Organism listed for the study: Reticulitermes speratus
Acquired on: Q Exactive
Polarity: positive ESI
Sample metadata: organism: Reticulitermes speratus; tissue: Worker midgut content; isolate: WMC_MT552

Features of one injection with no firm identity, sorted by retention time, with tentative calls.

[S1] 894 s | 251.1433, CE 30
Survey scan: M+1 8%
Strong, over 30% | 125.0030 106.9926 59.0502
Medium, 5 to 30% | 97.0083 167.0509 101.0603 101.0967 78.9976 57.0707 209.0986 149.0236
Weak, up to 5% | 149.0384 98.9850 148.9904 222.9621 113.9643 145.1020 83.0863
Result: No confident match or formula.

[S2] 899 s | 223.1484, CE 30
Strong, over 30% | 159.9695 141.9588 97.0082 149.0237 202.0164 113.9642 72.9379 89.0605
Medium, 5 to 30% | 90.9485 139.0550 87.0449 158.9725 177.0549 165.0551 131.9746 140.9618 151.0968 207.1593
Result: No annotation.

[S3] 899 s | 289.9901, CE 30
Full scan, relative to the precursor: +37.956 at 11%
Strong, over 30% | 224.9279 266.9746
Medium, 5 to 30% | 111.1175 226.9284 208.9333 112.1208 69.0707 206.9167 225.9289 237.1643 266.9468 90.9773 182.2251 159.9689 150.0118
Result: Reads as inorganic or metal-containing ion. (p = 0.80)

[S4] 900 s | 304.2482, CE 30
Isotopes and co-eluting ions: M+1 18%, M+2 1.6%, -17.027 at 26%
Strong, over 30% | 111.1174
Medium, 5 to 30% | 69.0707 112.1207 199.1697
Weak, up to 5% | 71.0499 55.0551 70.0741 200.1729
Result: [M+NH4]+ of C16H30O4, probably 2,2,4-Trimethyl-1,3-pentadienol diisobutyrate, CC(C)C(=O)OCC(C)(C)C(OC(=O)C(C)C)C(C)C. (p = 0.87).
Ranked candidates for C16H30O4 [M+NH4]+: 2,2,4-Trimethyl-1,3-pentadienol diisobutyrate, CC(C)C(=O)OCC(C)(C)C(OC(=O)C(C)C)C(C)C (0.87); (3-butanoyloxy-2,2,4-trimethylpentyl) butanoate, CCCC(=O)OCC(C)(C)C(OC(=O)CCC)C(C)C (0.04); none of these (0.09)
Annotated peaks: 199.1697 C12H23O2+; 111.1174 C8H15+; 69.0707 C5H9+

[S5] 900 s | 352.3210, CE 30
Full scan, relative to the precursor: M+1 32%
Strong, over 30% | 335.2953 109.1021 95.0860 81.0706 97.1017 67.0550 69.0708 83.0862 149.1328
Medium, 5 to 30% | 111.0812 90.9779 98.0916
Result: Composition C22H42NO2+; not identified further. A better scan would help confirm this. (p = 0.98).
Annotated peaks: 335.2953 C22H39O2+ loss of NH3; 149.1328 C11H17+; 111.0812 C7H11O+; 109.1021 C8H13+; 97.1017 C7H13+; 95.0860 C7H11+; 83.0862 C6H11+; 81.0706 C6H9+; 69.0708 C5H9+; 67.0550 C5H7+

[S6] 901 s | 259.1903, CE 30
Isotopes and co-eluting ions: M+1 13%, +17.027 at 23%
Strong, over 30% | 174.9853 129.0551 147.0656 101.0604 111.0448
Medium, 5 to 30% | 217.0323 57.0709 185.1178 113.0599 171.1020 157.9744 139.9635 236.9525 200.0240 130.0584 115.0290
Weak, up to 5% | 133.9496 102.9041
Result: Tentatively dibutyladipate, CCCCOC(=O)CCCCC(=O)OCCCC (C14H26O4, [M+H]+). (p = 0.54).
Ranked candidates for C14H26O4 [M+H]+: dibutyladipate, CCCCOC(=O)CCCCC(=O)OCCCC (0.54); Diisobutyl adipate, CC(C)COC(=O)CCCCC(=O)OCC(C)C (0.19); none of these (0.27)
Annotated peaks: 185.1178 C10H17O3+ loss of C4H10O; 171.1020 C9H15O3+ loss of C5H12O; 147.0656 C6H11O4+; 129.0551 C6H9O3+; 113.0599 C6H9O2+; 111.0448 C6H7O2+; 101.0604 C5H9O2+; 57.0709 C4H9+

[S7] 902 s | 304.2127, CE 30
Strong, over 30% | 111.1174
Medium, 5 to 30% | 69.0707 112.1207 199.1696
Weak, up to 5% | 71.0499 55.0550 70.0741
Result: Candidate ion formulas, none certain: C15H30NO5+ 0.30. The spectrum may be mixed.

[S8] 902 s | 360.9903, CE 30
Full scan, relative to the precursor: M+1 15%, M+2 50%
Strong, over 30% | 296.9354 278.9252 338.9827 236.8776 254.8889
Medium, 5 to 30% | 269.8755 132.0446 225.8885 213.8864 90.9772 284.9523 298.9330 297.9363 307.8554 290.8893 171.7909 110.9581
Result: Reads as inorganic or metal-containing ion. (p = 0.80)

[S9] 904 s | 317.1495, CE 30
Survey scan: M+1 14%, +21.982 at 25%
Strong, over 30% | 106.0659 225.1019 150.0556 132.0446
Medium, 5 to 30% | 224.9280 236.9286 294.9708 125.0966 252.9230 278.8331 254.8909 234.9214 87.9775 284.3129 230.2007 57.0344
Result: Unknown.

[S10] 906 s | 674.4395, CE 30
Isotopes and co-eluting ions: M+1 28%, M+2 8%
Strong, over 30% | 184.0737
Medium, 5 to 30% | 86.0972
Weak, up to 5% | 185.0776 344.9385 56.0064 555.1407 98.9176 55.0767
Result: Tentative composition C35H65NO9P+. (p = 0.84).
Annotated peaks: 184.0737 C5H15NO4P+; 86.0972 C5H12N+

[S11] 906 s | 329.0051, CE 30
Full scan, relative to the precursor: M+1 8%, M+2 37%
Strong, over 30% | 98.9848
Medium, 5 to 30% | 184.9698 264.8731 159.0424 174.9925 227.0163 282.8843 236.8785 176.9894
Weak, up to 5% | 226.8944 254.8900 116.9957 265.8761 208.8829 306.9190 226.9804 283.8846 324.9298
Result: Reads as inorganic or metal-containing ion. A better scan would help confirm this. (p = 0.78)

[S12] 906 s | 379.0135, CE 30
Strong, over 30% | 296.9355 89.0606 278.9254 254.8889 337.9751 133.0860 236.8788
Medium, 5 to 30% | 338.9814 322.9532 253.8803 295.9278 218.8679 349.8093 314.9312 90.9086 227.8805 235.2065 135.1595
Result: Reads as inorganic or metal-containing ion. (p = 0.80)

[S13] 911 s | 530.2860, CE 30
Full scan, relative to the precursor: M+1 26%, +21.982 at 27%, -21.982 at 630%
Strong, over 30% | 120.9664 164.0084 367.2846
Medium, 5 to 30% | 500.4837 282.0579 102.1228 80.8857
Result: Composition C24H46NNaO8P+; not identified further. A better scan would help confirm this.

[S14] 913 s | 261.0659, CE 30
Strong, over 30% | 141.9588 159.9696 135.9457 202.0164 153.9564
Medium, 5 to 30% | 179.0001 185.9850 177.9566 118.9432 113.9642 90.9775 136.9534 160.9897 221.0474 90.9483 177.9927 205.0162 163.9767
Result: Likely iron adduct ion: FeC9H19NO4+. (p = 0.83)

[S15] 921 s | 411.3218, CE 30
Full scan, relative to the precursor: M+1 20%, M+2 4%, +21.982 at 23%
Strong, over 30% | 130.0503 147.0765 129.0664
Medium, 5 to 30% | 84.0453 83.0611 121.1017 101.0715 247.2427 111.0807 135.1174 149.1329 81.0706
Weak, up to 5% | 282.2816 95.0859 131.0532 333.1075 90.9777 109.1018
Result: Tentatively the lipid FA 18:1 amide of glutamine (C23H42N2O4, [M+H]+). (p = 0.53).
Annotated peaks: 247.2427 C18H31+; 149.1329 C11H17+; 147.0765 C5H11N2O3+; 135.1174 C10H15+; 130.0503 C5H8NO3+; 129.0664 C5H9N2O2+; 121.1017 C9H13+; 111.0807 C7H11O+; 101.0715 C4H9N2O+; 95.0859 C7H11+; 84.0453 C4H6NO+; 83.0611 C4H7N2+; 81.0706 C6H9+

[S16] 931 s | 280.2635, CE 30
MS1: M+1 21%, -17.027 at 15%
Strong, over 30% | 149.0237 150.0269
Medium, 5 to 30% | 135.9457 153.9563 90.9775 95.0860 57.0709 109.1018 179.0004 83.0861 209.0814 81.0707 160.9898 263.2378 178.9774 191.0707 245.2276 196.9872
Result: Tentative composition C18H34NO+. The call may need more than this one scan. Much of the strong signal is not assigned to this ion.

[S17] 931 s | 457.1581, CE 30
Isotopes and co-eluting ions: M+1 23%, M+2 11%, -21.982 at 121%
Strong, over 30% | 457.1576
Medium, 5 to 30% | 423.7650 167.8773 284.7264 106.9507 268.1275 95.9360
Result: Composition C21H26N2NaO8+; not identified further. This ion alone may not settle the call.

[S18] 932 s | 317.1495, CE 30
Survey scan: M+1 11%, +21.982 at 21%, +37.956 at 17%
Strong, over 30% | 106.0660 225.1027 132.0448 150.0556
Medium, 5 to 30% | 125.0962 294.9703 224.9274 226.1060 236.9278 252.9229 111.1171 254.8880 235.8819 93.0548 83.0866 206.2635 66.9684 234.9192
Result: Tentative composition C17H21N2O4+. A better scan would help confirm this. (p = 0.79).
Ranked candidates for C17H20N2O4 [M+H]+: Nc1ccc(Cc2ccc(NC(=O)OCC(O)CO)cc2)cc1 (in silico) (0.13); none of these (0.87)
Annotated peaks: 225.1027 C14H13N2O+ loss of C3H8O3; 150.0556 C8H8NO2+; 132.0448 C8H6NO+; 125.0962 C8H13O+; 111.1171 C8H15+; 106.0660 C7H8N+; 93.0548 C3H9O3+; 83.0866 C6H11+

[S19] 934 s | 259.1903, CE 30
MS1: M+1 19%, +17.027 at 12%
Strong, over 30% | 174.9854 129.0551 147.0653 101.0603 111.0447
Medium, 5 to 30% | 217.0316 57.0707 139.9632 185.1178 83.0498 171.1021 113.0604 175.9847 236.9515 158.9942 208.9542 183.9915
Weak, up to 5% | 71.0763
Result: Tentatively dibutyladipate, CCCCOC(=O)CCCCC(=O)OCCCC (C14H26O4, [M+H]+). (p = 0.54).
Ranked candidates for C14H26O4 [M+H]+: dibutyladipate, CCCCOC(=O)CCCCC(=O)OCCCC (0.54); Diisobutyl adipate, CC(C)COC(=O)CCCCC(=O)OCC(C)C (0.19); none of these (0.27)
Annotated peaks: 185.1178 C10H17O3+ loss of C4H10O; 171.1021 C9H15O3+ loss of C5H12O; 147.0653 C6H11O4+; 129.0551 C6H9O3+; 113.0604 C6H9O2+; 111.0447 C6H7O2+; 101.0603 C5H9O2+; 83.0498 C5H7O+; 57.0707 C4H9+

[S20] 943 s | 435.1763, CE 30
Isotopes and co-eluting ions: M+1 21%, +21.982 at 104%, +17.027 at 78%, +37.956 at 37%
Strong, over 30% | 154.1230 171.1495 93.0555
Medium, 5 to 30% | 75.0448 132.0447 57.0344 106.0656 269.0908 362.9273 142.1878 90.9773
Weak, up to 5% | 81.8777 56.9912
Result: Tentative composition C21H27N2O8+. This ion alone may not settle the call. (p = 0.86).
Annotated peaks: 171.1495 C9H19N2O+; 154.1230 C9H16NO+; 132.0447 C8H6NO+; 106.0656 C7H8N+; 93.0555 C3H9O3+; 75.0448 C3H7O2+; 57.0344 C3H5O+

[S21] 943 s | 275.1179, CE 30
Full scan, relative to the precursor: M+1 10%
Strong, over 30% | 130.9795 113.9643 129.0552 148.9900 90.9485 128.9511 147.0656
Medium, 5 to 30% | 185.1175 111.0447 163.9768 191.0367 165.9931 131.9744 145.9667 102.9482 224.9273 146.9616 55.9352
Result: Likely iron adduct ion: FeC11H25NO3+. (p = 0.91)

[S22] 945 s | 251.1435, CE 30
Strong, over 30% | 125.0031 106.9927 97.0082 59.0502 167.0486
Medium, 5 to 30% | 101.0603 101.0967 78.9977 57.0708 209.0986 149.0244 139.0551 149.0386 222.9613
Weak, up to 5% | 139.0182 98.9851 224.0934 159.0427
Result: No confident match or formula. The spectrum may be mixed.

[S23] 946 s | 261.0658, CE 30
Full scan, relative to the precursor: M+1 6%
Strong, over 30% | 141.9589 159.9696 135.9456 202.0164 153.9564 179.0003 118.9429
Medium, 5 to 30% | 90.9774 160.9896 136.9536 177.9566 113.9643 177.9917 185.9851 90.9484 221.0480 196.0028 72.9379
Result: Likely iron adduct ion: FeC9H19NO4+. (p = 0.83)

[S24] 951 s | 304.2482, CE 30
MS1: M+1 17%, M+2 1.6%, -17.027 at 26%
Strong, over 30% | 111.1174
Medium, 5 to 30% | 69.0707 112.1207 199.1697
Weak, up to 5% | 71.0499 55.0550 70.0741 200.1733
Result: [M+NH4]+ of C16H30O4, probably 2,2,4-Trimethyl-1,3-pentadienol diisobutyrate, CC(C)C(=O)OCC(C)(C)C(OC(=O)C(C)C)C(C)C. (p = 0.87).
Ranked candidates for C16H30O4 [M+NH4]+: 2,2,4-Trimethyl-1,3-pentadienol diisobutyrate, CC(C)C(=O)OCC(C)(C)C(OC(=O)C(C)C)C(C)C (0.87); (3-butanoyloxy-2,2,4-trimethylpentyl) butanoate, CCCC(=O)OCC(C)(C)C(OC(=O)CCC)C(C)C (0.04); none of these (0.09)
Annotated peaks: 199.1697 C12H23O2+; 111.1174 C8H15+; 69.0707 C5H9+

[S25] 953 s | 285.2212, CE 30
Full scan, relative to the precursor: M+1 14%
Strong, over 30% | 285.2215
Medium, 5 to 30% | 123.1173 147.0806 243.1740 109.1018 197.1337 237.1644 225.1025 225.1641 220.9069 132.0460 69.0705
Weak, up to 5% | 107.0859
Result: Tentative composition C20H29O+. (p = 0.82).
Ranked candidates for C20H28O [M+H]+: 7-Dehydroabietanone, CC(C)c1ccc2c(c1)C(=O)CC1C(C)(C)CCCC21C (0.10); Cc1c(C(C)C)ccc2c1C(=O)CC1C(C)CCCC21C (0.05); none of these (0.85)
Annotated peaks: 285.2215 precursor; 237.1644 C18H21+ loss of C2H8O; 225.1641 C17H21+ loss of C3H8O; 197.1337 C15H17+ loss of C5H12O; 147.0806 C10H11O+; 123.1173 C9H15+; 109.1018 C8H13+; 107.0859 C8H11+; 69.0705 C5H9+
